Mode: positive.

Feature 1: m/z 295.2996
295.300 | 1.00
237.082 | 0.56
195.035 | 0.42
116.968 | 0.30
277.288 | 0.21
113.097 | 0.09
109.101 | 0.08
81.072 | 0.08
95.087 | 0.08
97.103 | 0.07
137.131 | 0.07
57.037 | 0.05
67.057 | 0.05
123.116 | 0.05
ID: Best ion formula, uncertain: C20H39O+. Some main peaks are unassigned, so the spectrum may be mixed. Observed at 154 s.

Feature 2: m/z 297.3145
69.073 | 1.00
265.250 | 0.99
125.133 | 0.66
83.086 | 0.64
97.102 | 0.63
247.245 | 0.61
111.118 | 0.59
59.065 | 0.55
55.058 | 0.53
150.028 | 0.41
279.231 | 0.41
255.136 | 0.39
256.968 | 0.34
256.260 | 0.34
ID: Fragments with one fitting formula: 125.133 C9H17+, 111.118 C8H15+, 97.102 C7H13+, 83.086 C6H11+. Formula: undetermined. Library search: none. Observed at 154 s.

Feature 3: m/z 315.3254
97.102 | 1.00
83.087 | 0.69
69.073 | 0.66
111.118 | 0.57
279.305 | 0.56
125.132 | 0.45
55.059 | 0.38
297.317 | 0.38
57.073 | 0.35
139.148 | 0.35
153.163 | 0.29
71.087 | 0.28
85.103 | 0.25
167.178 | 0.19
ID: C20H43O2+; most likely C20H42O2 as [M+H]+. No structure assigned. Observed at 155 s.

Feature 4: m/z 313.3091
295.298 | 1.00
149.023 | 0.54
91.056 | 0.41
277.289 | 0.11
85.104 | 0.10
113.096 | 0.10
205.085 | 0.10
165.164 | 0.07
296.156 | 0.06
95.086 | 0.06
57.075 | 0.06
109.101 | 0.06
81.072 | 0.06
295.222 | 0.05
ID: C20H41O2+; most likely C20H40O2 as [M+H]+. No structure assigned. Observed at 157 s.
Fragment ions: 295.298 C20H39O+; 277.289 C20H37+; 165.164 C12H21+; 113.096 C7H13O+; 109.101 C8H13+; 95.086 C7H11+

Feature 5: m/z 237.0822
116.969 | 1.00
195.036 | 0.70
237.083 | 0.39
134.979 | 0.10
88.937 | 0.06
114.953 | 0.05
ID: Reads as calcium adduct ion (CaC8H21O3S+). Observed at 160 s.

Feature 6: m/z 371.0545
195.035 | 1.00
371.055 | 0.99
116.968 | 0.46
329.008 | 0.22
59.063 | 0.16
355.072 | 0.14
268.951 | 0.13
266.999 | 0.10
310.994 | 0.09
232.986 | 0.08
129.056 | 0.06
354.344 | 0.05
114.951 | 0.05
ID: Reads as metal adduct ion. A better scan would help confirm this. Observed at 160 s.

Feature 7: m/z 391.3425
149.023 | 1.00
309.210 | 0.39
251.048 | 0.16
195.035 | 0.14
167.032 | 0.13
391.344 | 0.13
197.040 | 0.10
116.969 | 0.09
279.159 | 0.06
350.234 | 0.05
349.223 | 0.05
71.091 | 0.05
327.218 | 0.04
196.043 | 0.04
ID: Best ion formula, uncertain: C22H47O5+. Another ion of the same compound would help confirm this. Observed at 161 s.

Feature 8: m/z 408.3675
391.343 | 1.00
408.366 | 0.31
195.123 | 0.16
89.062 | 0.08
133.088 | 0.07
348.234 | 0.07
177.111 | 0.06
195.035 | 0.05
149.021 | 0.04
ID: [M+NH4]+ of C22H46O5; a weak lead is 2-[2-[2-(2-tetradecoxyethoxy)ethoxy]ethoxy]ethanol, CCCCCCCCCCCCCCOCCOCCOCCOCCO or something close to it. Observed at 161 s.
Possible structures for C22H46O5 [M+NH4]+ (probability): 2-[2-[2-(2-tetradecoxyethoxy)ethoxy]ethoxy]ethanol, CCCCCCCCCCCCCCOCCOCCOCCOCCO (60%); not listed (40%)
Fragment ions: 408.366 C22H50NO5+ (precursor); 391.343 C22H47O5+; 195.123 C8H19O5+

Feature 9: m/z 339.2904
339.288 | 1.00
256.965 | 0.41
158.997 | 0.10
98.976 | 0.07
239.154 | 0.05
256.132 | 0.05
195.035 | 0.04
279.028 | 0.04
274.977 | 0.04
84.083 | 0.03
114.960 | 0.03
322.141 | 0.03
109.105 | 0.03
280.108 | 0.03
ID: Best ion formula, uncertain: C21H39O3+. A better scan would help confirm this. Observed at 162 s.

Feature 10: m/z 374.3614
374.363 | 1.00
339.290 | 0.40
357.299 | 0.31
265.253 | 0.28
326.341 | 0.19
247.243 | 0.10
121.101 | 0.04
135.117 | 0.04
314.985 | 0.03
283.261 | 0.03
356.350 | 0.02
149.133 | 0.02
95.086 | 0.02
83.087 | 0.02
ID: Fragments with one fitting formula: 149.133 C11H17+, 135.117 C10H15+, 121.101 C9H13+, 95.086 C7H11+. Formula: undetermined. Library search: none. Observed at 162 s.

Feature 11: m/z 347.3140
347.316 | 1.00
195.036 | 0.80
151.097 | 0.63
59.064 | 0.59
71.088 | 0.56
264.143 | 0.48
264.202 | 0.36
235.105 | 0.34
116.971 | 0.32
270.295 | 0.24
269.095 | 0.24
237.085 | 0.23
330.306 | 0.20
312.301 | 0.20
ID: Best ion formula, uncertain: C20H43O4+. Another ion of the same compound would help confirm this. Observed at 164 s.

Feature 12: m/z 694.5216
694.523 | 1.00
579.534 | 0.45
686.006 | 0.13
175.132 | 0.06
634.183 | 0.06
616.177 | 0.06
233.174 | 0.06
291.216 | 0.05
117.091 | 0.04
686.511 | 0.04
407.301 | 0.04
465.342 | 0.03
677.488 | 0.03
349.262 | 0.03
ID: Formula candidates: C40H72NO8+ 0.08. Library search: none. Observed at 166 s.

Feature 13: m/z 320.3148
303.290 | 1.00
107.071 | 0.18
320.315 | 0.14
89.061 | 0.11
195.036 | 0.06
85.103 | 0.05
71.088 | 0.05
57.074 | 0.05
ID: [M+NH4]+ of C18H38O3; a weak lead is 2-(2-tetradecoxyethoxy)ethanol, CCCCCCCCCCCCCCOCCOCCO or something close to it. Observed at 167 s.
Possible structures for C18H38O3 [M+NH4]+ (probability): 2-(2-tetradecoxyethoxy)ethanol, CCCCCCCCCCCCCCOCCOCCO (59%); not listed (41%)
Fragment ions: 320.315 C18H42NO3+ (precursor); 303.290 C18H39O3+; 107.071 C4H11O3+

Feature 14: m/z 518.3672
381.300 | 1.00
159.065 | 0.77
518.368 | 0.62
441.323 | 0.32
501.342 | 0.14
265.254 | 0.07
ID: [M+NH4]+ of C27H48O8; a weak lead is 2,3-diacetyloxypropyl 12-acetyloxyoctadecanoate, CCCCCCC(CCCCCCCCCCC(=O)OCC(COC(C)=O)OC(C)=O)OC(C)=O or something close to it. Observed at 168 s.
Possible structures for C27H48O8 [M+NH4]+ (probability): 2,3-diacetyloxypropyl 12-acetyloxyoctadecanoate, CCCCCCC(CCCCCCCCCCC(=O)OCC(COC(C)=O)OC(C)=O)OC(C)=O (39%); 1,3-diacetyloxypropan-2-yl 12-acetyloxyoctadecanoate, CCCCCCC(CCCCCCCCCCC(=O)OC(COC(C)=O)COC(C)=O)OC(C)=O (7%); 2,3-diacetyloxypropyl 10-acetyloxyoctadecanoate, CCCCCCCCC(CCCCCCCCC(=O)OCC(COC(C)=O)OC(C)=O)OC(C)=O (4%); not listed (50%)
Fragment ions: 518.368 C27H52NO8+ (precursor); 501.342 C27H49O8+; 441.323 C25H45O6+; 381.300 C23H41O4+; 265.254 C18H33O+; 159.065 C7H11O4+

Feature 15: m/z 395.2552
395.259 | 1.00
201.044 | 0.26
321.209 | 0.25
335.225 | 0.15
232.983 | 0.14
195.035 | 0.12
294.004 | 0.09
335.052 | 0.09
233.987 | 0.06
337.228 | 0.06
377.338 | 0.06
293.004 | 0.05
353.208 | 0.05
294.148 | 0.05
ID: The ion is C21H40KO4+. Another ion of the same compound would help confirm this. Observed at 173 s.

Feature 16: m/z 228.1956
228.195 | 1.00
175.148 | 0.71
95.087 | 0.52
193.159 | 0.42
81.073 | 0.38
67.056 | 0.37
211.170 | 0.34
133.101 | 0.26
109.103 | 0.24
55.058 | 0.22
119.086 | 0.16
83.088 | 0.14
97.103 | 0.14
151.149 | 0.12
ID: The ion is C13H26NO2+. A better scan would help confirm this. Observed at 177 s.

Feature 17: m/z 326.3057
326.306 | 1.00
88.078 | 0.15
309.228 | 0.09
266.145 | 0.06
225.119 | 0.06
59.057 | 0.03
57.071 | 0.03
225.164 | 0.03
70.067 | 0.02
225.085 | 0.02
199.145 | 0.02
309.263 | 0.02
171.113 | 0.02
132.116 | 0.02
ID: Best ion formula, uncertain: C20H40NO2+. Observed at 177 s.

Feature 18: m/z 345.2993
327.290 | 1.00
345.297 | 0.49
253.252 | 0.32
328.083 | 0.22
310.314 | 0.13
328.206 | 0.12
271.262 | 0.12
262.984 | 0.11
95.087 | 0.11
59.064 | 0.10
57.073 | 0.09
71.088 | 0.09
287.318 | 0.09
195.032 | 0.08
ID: A weak lead: MG 17:0, C20H40O4, [M+H]+. A better scan would help confirm this. Observed at 180 s.
Fragment ions: 345.297 C20H41O4+ (precursor); 327.290 C20H39O3+; 271.262 C17H35O2+; 253.252 C17H33O+

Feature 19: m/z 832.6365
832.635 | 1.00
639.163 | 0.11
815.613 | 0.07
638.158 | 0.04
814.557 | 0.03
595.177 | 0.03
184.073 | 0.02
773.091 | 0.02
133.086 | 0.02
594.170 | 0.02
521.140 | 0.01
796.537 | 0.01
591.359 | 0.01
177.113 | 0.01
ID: Mass differences fit NH3 to 815.613. Formula: undetermined. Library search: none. Observed at 182 s.

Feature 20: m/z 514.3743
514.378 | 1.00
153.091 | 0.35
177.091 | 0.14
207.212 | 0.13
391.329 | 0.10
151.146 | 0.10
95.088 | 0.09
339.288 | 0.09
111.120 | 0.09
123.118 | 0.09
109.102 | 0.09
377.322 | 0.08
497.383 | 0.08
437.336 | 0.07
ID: Fragments with one fitting formula: 123.118 C9H15+, 109.102 C8H13+. Formula: undetermined. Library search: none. Observed at 183 s.

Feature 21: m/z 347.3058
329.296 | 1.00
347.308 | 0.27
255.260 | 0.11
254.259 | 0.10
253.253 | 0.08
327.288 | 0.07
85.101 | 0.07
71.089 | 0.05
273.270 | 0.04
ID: Best ion formula, uncertain: C20H41O4+. The selected precursor is its M+2 isotope peak. Observed at 187 s.

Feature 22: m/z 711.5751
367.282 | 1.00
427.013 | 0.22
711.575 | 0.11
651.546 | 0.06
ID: Best ion formula, uncertain: C40H80NaO8+. Observed at 189 s.
Fragment ions: 711.575 C40H80NaO8+ (precursor); 367.282 C20H40NaO4+

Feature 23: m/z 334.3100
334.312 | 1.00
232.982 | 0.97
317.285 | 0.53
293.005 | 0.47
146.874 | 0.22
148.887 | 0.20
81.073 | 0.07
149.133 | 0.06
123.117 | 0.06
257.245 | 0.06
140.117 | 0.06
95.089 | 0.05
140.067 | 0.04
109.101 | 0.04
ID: Best ion formula, uncertain: C22H40NO+. Some main peaks are unassigned, so the spectrum may be mixed. Observed at 190 s.

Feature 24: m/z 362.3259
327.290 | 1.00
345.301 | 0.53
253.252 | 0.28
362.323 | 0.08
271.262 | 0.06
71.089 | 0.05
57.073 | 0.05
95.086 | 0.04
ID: Likely the lipid MG 17:0 (C20H40O4, [M+NH4]+). Observed at 192 s.
Fragment ions: 362.323 C20H44NO4+ (precursor); 345.301 C20H41O4+; 327.290 C20H39O3+; 253.252 C17H33O+; 95.086 C7H11+

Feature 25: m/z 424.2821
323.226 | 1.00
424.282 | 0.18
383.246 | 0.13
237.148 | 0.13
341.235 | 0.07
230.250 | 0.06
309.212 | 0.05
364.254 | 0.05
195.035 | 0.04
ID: Formula candidates: C27H38NO3+ 0.60. If right, neutral C27H37NO3, [M+H]+. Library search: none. Observed at 193 s.

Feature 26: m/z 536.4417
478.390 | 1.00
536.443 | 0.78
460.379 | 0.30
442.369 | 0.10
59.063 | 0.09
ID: Formula candidates: C31H58N3O4+ 0.28. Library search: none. Observed at 196 s.

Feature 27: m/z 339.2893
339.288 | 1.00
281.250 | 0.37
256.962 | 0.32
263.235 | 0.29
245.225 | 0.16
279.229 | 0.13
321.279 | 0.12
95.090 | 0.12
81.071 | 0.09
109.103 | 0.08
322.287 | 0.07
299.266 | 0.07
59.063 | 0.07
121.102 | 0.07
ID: The ion is C21H39O3+. Observed at 198 s.

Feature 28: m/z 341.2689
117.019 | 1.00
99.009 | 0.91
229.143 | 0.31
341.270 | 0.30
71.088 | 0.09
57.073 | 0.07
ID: [M+H]+ of C20H36O4, probably Bis(2-ethylhexyl), CCCCC(CC)COC(=O)C=CC(=O)OCC(CC)CCCC. Observed at 203 s.
Possible structures for C20H36O4 [M+H]+ (probability): Bis(2-ethylhexyl), CCCCC(CC)COC(=O)C=CC(=O)OCC(CC)CCCC (80%); not listed (20%)
Fragment ions: 341.270 C20H37O4+ (precursor); 229.143 C12H21O4+; 117.019 C4H5O4+; 99.009 C4H3O3+

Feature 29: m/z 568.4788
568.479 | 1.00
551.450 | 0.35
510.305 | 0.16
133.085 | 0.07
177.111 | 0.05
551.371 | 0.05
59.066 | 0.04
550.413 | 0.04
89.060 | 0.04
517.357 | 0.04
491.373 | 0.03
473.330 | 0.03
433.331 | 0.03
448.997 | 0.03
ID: Best ion formula, uncertain: C30H66NO8+. This spectrum alone may not be enough to confirm it. Observed at 203 s.
Possible structures for C30H62O8 [M+NH4]+ (probability): CCCCCCCCCCCCCCCCOCCOCCOCCOCCOCCOCCOCCO (26%); not listed (74%)
Fragment ions: 568.479 C30H66NO8+ (precursor); 551.450 C30H63O8+

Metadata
Sample origin: Homo sapiens
Material: white subcutaneous adipose tissue
Method: QTOF positive mode
Dataset: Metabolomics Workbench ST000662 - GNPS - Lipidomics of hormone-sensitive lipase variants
Keywords: Metabolomics Workbench, ST000662, MS analysis
MassIVE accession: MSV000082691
